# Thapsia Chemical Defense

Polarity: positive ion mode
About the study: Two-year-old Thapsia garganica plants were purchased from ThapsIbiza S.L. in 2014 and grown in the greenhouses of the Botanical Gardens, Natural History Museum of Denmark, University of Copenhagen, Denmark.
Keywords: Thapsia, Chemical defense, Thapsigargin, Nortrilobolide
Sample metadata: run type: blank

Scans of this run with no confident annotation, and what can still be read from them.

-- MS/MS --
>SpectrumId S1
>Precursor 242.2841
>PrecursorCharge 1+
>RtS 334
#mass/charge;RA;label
41.0383;348;C3H5+
41.0733;22;
43.0534;1000;C3H7+
43.0779;38;
43.0984;23;
57.0689;766;C4H9+
57.0919;35;
57.0986;27;
58.2915;122;
-> Ion formula C16H36N+; adduct and structure open. Estimated probability 1.00.

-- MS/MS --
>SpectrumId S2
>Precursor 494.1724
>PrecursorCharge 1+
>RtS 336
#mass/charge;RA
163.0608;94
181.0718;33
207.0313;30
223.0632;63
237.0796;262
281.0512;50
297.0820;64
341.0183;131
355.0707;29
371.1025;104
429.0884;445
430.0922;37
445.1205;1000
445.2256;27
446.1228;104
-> Likely siloxane background ion. A better scan would help confirm this. Estimated probability 0.93.

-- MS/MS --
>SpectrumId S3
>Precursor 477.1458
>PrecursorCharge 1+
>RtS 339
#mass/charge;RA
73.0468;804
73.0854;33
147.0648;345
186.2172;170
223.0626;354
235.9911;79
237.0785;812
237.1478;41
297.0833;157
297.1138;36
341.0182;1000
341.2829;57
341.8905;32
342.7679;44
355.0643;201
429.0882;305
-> Likely siloxane background ion. Estimated probability 0.95.

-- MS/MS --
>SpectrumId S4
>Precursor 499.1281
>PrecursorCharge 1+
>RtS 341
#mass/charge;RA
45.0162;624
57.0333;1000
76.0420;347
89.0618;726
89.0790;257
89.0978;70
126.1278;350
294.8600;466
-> By mass alone: 126.1278 C8H16N+, 57.0333 C3H5O+.

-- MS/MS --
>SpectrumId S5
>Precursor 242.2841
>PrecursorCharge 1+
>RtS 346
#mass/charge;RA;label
43.0538;1000;C3H7+
43.0797;50;
57.0698;306;C4H9+
57.0983;36;
57.5200;21;
165.3175;44;
230.3801;152;
-> Ion formula C16H36N+; adduct and structure open. Likely class: Organonitrogen compounds. Estimated probability 1.00.

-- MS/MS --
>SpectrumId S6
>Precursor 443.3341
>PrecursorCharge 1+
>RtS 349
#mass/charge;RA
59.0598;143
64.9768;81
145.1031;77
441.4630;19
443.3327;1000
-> Best ion formula, uncertain: C23H48NaO6+. A better scan would help confirm this.

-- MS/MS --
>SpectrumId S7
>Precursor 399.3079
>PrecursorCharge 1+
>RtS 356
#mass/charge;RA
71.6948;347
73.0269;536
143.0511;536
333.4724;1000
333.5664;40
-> Best ion formula, uncertain: C21H44NaO5+. A better scan would help confirm this. Much of the strong signal is not assigned to this ion.

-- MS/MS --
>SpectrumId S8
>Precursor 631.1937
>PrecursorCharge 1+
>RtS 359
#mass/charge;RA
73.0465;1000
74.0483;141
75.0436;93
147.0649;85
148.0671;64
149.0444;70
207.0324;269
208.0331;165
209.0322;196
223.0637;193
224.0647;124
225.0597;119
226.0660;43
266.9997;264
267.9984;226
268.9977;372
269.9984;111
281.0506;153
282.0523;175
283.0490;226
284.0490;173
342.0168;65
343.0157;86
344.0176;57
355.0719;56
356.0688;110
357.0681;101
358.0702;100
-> Likely siloxane background ion. Estimated probability 0.95.

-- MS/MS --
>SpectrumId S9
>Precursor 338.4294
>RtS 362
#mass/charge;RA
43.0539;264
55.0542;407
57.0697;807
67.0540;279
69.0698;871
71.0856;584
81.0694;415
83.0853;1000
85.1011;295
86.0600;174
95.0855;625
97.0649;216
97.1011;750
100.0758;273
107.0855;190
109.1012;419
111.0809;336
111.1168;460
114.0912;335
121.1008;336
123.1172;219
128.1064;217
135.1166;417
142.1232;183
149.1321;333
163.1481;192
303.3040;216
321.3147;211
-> By mass alone: 135.1166 C10H15+, 123.1172 C9H15+, 121.1008 C9H13+, 111.1168 C8H15+, 111.0809 C7H11O+, 109.1012 C8H13+, 107.0855 C8H11+, 97.1011 C7H13+, 95.0855 C7H11+, 86.0600 C4H8NO+, 85.1011 C6H13+, 83.0853 C6H11+, 81.0694 C6H9+, 71.0856 C5H11+, 69.0698 C5H9+, 67.0540 C5H7+, 57.0697 C4H9+, 55.0542 C4H7+, 43.0539 C3H7+.

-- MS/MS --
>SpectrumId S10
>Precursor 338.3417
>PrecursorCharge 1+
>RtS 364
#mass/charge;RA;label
57.0690;18;C4H9+
69.0699;40;C5H9+
71.0855;30;C5H11+
81.0700;44;C6H9+
83.0857;57;C6H11+
95.0849;34;C7H11+
97.1016;33;C7H13+
111.0803;18;C7H11O+
111.1158;25;C8H15+
114.0902;21;C6H12NO+
121.1024;15;
125.1323;15;C9H17+
128.1063;28;C7H14NO+
135.1171;33;C10H15+
142.1215;31;C8H16NO+
149.1318;14;C11H17+
163.1484;28;C12H19+
198.1854;36;C12H24NO+
212.1999;29;C13H26NO+
219.2106;13;
233.2254;14;
240.2344;25;
247.2411;21;
254.2475;19;C16H32NO+
282.2785;16;C18H36NO+
303.3055;125;C22H39+
321.3152;174;C22H41O+
338.3423;1000;precursor
-> Tentatively the lipid FA 22:1 amide (C22H43NO, [M+H]+). Estimated probability 0.50.

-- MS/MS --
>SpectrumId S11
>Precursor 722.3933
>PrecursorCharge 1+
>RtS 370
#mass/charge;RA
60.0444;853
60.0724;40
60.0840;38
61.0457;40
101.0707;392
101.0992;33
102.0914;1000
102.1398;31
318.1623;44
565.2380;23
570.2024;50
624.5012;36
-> By mass alone: 101.0707 C4H9N2O+, 60.0444 C2H6NO+.

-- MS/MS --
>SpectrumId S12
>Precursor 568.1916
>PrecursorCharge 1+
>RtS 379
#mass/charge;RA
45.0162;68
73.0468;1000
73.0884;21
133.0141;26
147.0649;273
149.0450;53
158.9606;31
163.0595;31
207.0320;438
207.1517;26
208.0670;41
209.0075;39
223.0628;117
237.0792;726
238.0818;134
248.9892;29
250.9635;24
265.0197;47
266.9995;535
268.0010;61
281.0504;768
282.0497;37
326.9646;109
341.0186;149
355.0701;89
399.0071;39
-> Likely siloxane background ion. Estimated probability 0.95.

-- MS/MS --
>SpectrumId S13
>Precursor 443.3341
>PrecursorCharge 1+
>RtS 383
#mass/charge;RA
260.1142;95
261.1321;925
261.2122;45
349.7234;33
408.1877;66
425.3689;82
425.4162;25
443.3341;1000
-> Best ion formula, uncertain: C23H48NaO6+. A better scan would help confirm this.

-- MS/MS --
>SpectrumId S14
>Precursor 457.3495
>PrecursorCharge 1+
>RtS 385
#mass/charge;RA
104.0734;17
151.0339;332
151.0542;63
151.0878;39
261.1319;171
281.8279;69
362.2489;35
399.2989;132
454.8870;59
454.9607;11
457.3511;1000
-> Best ion formula, uncertain: C24H50NaO6+. A better scan would help confirm this.

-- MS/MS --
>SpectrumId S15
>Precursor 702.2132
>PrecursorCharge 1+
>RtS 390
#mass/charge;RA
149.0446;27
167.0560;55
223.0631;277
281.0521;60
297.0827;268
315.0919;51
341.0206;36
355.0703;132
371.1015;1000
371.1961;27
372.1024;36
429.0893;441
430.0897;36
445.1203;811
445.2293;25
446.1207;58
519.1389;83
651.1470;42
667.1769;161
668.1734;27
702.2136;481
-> Likely siloxane background ion. A better scan would help confirm this. Estimated probability 0.93.

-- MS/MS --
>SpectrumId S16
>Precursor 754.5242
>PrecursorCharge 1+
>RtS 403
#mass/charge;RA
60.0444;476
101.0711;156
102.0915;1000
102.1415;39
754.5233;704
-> By mass alone: 102.0915 C5H12NO+, 101.0711 C4H9N2O+, 60.0444 C2H6NO+.

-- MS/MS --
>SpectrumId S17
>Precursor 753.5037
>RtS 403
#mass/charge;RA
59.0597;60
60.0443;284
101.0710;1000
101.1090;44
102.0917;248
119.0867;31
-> By mass alone: 102.0917 C5H12NO+, 101.0710 C4H9N2O+, 60.0443 C2H6NO+, 59.0597 C2H7N2+.

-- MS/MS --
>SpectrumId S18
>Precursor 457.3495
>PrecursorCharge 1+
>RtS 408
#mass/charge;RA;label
57.0175;71;
119.0486;187;C8H7O+
119.0641;41;
119.0856;7;
119.1007;8;
244.0031;61;
261.1297;17;C10H22NaO6+
445.1097;10;
457.3504;1000;precursor
-> Best ion formula, uncertain: C24H50NaO6+. A better scan would help confirm this. Estimated probability 0.79.
Chance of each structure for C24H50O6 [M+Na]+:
0.16 CCCCCCCCCCCCCCOCCOCCOCCOCCOCCO
0.84 none of these

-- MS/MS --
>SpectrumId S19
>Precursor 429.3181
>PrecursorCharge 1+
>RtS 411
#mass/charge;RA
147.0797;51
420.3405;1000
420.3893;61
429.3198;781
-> Best ion formula, uncertain: C22H46NaO6+. A better scan would help confirm this. Much of the strong signal is not assigned to this ion.
